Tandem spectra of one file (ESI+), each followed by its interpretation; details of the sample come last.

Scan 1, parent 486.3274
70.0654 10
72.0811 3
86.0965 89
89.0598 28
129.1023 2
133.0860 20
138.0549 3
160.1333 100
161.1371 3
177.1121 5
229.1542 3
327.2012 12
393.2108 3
Low-mass fragments fit 160.1333 C8H18NO2+, 89.0598 C4H9O2+, 86.0965 C5H12N+, 70.0654 C4H8N+. Possible markers: 89.0598 (polyethylene glycol unit), 86.0965 (leucine or isoleucine immonium). It comes off at 2.1 min.

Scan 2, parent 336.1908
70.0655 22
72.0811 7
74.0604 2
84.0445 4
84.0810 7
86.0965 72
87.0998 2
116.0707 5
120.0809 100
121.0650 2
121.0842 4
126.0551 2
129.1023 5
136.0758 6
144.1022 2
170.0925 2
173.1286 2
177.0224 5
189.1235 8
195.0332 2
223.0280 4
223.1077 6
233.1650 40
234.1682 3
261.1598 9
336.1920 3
[M+H]+ of C17H25N3O4; a weak lead is Leu-Phe-Gly, CC(C)CC(N)C(=O)NC(Cc1ccccc1)C(=O)NCC(=O)O or something close to it. It comes off at 2.2 min.
Ranked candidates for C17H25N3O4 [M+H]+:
- Leu-Phe-Gly, CC(C)CC(N)C(=O)NC(Cc1ccccc1)C(=O)NCC(=O)O (0.20)
- Ile-Phe-Gly, CCC(C)C(N)C(=O)NC(Cc1ccccc1)C(=O)NCC(=O)O (0.07)
- not listed (0.73)
Peaks:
- 336.1920 = C17H26N3O4+ precursor
- 261.1598 = C15H21N2O2+ (loss of C2H5NO2)
- 233.1650 = C14H21N2O+
- 223.1077 = C11H15N2O3+
- 189.1235 = C8H17N2O3+
- 136.0758 = C8H10NO+
- 129.1023 = C6H13N2O+
- 120.0809 = C8H10N+
- 116.0707 = C5H10NO2+
- 86.0965 = C5H12N+
- 84.0810 = C5H10N+
- 84.0445 = C4H6NO+
- 72.0811 = C4H10N+
- 70.0655 = C4H8N+

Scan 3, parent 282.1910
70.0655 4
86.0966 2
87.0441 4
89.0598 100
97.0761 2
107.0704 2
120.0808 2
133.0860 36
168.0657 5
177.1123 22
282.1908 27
Likely 18-Crown-6, C1COCCOCCOCCOCCOCCO1 (C12H24O6, [M+NH4]+). It comes off at 2.1 min.
Ranked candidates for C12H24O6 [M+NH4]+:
- 18-Crown-6, C1COCCOCCOCCOCCOCCO1 (0.79)
- not listed (0.21)
Peaks:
- 282.1908 = C12H28NO6+ precursor
- 177.1123 = C8H17O4+
- 89.0598 = C4H9O2+
- 87.0441 = C4H7O2+

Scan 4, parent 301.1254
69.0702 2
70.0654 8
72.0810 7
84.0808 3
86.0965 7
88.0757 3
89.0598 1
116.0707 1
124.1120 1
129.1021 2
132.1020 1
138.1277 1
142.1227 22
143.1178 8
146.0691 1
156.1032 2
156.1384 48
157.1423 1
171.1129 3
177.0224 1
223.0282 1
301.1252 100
Low-mass fragments fit 171.1129 C8H15N2O2+, 143.1178 C7H15N2O+, 142.1227 C8H16NO+, 88.0757 C4H10NO+, 86.0965 C5H12N+, 84.0808 C5H10N+, 72.0810 C4H10N+, 70.0654 C4H8N+. Possible markers: 70.0654 (proline immonium). It comes off at 2.2 min.

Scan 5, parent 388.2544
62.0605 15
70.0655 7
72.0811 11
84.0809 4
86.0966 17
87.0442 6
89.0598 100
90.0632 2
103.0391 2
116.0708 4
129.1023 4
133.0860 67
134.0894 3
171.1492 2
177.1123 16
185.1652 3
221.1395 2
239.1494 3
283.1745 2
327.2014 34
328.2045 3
Likely Octaethylene glycol, OCCOCCOCCOCCOCCOCCOCCOCCO (C16H34O9, [M+NH4]+). It comes off at 2.1 min.
Ranked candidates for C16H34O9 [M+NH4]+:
- Octaethylene glycol, OCCOCCOCCOCCOCCOCCOCCOCCO (0.86)
- not listed (0.14)
Peaks:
- 327.2014 = C14H31O8+ (*OCCOCCOCCOCCOCCOCCOCCO)
- 177.1123 = C8H17O4+ (*CCOCCOCCOCCO)
- 89.0598 = C4H9O2+ (*CCOCCO)
- 87.0442 = C4H7O2+

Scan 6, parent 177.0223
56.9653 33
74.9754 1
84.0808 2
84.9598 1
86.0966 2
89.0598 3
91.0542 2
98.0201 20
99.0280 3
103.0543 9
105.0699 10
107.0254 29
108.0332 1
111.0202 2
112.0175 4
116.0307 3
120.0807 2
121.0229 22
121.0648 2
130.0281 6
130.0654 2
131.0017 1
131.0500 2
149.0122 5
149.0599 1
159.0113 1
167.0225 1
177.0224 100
Low-mass fragments fit 89.0598 C4H9O2+. It comes off at 2.2 min.

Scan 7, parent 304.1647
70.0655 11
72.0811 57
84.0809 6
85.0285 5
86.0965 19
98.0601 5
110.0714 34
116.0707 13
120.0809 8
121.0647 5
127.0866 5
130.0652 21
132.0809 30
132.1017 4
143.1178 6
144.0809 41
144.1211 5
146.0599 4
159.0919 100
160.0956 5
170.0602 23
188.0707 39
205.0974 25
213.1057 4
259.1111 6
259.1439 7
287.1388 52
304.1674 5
Likely Val-trp, CC(C)C(N)C(=O)NC(Cc1c[nH]c2ccccc12)C(=O)O or a close isomer (C16H21N3O3, [M+H]+). It comes off at 2.3 min.
Ranked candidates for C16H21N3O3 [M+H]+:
- Val-trp, CC(C)C(N)C(=O)NC(Cc1c[nH]c2ccccc12)C(=O)O (0.74)
- tryptophylvaline, CC(C)C(NC(=O)C(N)Cc1c[nH]c2ccccc12)C(=O)O (0.04)
- 2-(2-aminopentanoylamino)-3-(1H-indol-3-yl)propanoic acid, CCCC(N)C(=O)NC(Cc1c[nH]c2ccccc12)C(=O)O (0.03)
- not listed (0.19)
Peaks:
- 304.1674 = C16H22N3O3+ precursor
- 287.1388 = C16H19N2O3+ (loss of NH3)
- 259.1439 = C15H19N2O2+ (loss of CH3NO)
- 205.0974 = C11H13N2O2+ (loss of C5H9NO)
- 188.0707 = C11H10NO2+
- 170.0602 = C11H8NO+
- 159.0919 = C10H11N2+
- 146.0599 = C9H8NO+
- 144.0809 = C10H10N+
- 143.1178 = C7H15N2O+
- 132.1017 = C6H14NO2+
- 132.0809 = C9H10N+
- 130.0652 = C9H8N+
- 127.0866 = C6H11N2O+
- 121.0647 = C8H9O+
- 120.0809 = C8H10N+
- 116.0707 = C5H10NO2+
- 110.0714 = C5H8N3+
- 98.0601 = C5H8NO+
- 86.0965 = C5H12N+
- 85.0285 = C4H5O2+
- 84.0809 = C5H10N+
- 72.0811 = C4H10N+
- 70.0655 = C4H8N+

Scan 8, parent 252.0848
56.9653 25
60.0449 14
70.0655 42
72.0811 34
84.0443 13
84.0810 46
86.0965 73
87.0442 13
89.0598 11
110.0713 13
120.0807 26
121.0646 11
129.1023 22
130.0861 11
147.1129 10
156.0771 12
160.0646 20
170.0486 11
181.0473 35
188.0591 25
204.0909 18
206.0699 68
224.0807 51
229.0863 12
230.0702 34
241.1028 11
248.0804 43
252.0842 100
The ion is C10H15NNaO5+. This ion alone may not settle the call. It comes off at 2.1 min.

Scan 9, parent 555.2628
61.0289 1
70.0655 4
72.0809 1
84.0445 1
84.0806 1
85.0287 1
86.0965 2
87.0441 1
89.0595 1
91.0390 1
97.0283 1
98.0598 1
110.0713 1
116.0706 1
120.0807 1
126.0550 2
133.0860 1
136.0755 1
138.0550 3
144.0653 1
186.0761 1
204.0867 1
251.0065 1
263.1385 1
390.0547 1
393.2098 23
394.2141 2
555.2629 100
Losses from the precursor: C6H10O5 to 393.2098. Low-mass fragments fit 138.0550 C7H8NO2+, 126.0550 C6H8NO2+, 116.0706 C5H10NO2+, 86.0965 C5H12N+, 70.0655 C4H8N+. Possible markers: 70.0655 (proline immonium). It comes off at 2.3 min.

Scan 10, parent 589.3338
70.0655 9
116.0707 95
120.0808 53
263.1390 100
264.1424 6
Low-mass fragments fit 120.0808 C8H10N+, 116.0707 C5H10NO2+, 70.0655 C4H8N+. Possible markers: 120.0808 (phenylalanine immonium). It comes off at 2.1 min.

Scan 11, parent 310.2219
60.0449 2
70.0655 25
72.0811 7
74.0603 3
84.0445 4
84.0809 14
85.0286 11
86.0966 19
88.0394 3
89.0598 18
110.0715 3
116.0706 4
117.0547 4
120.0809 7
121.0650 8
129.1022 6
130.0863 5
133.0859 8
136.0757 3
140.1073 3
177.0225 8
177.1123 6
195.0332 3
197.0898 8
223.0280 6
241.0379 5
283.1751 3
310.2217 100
Best ion formula, uncertain: C14H32NO6+. A better scan would help confirm this. It comes off at 2.2 min.
Peaks:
- 310.2217 = C14H32NO6+ precursor
- 177.1123 = C8H17O4+
- 140.1073 = C8H14NO+
- 136.0757 = C8H10NO+
- 130.0863 = C6H12NO2+
- 121.0650 = C8H9O+
- 120.0809 = C8H10N+
- 117.0547 = C5H9O3+
- 116.0706 = C5H10NO2+
- 89.0598 = C4H9O2+
- 88.0394 = C3H6NO2+
- 86.0966 = C5H12N+
- 85.0286 = C4H5O2+
- 84.0809 = C5H10N+
- 84.0445 = C4H6NO+
- 74.0603 = C3H8NO+
- 72.0811 = C4H10N+
- 70.0655 = C4H8N+
- 60.0449 = C2H6NO+

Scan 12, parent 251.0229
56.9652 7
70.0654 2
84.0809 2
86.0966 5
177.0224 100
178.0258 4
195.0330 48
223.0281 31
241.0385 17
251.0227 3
Likely calcium adduct ion: CaC10H11O5+. It comes off at 2.2 min.

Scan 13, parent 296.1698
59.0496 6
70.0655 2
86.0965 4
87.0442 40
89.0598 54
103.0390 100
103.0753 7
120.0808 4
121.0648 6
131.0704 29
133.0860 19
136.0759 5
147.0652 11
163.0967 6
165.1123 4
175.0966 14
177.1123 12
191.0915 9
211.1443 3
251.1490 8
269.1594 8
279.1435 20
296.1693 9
[M+NH4]+ of C12H22O7; best candidate, uncertain: 1,4,7,10,13,16-hexaoxacyclooctadecan-2-one, O=C1COCCOCCOCCOCCOCCO1. It comes off at 2.2 min.
Ranked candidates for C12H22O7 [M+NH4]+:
- 1,4,7,10,13,16-hexaoxacyclooctadecan-2-one, O=C1COCCOCCOCCOCCOCCO1 (0.65)
- not listed (0.35)
Peaks:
- 296.1693 = C12H26NO7+ precursor
- 279.1435 = C12H23O7+ (loss of NH3)
- 269.1594 = C11H25O7+ (loss of HCN)
- 251.1490 = C11H23O6+ (loss of CH3NO)
- 191.0915 = C8H15O5+
- 177.1123 = C8H17O4+
- 175.0966 = C8H15O4+
- 163.0967 = C7H15O4+
- 147.0652 = C6H11O4+
- 131.0704 = C6H11O3+
- 121.0648 = C8H9O+
- 103.0753 = C5H11O2+
- 103.0390 = C4H7O3+
- 89.0598 = C4H9O2+
- 87.0442 = C4H7O2+
- 59.0496 = C3H7O+

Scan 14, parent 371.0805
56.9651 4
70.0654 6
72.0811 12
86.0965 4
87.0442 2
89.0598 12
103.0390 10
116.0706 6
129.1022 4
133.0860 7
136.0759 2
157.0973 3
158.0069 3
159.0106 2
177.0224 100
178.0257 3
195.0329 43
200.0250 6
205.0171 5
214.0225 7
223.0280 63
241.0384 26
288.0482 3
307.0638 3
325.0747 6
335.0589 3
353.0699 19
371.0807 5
Reads as metal adduct ion. A better scan would help confirm this. It comes off at 2.3 min.

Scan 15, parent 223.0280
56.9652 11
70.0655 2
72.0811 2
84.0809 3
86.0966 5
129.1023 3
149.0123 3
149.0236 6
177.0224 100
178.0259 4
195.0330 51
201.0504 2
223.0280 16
Likely calcium adduct ion: CaC9H11O4+. It comes off at 2.2 min.

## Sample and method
Organism or sample type: Homo sapiens
Acquired on: Q Exactive
Study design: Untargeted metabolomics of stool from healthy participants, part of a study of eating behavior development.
Material: stool
Extract: ethanol-water (9:1)
Method: C18 RP-UHPLC, Q Exactive, positive mode
Clinical group: healthy
Dataset: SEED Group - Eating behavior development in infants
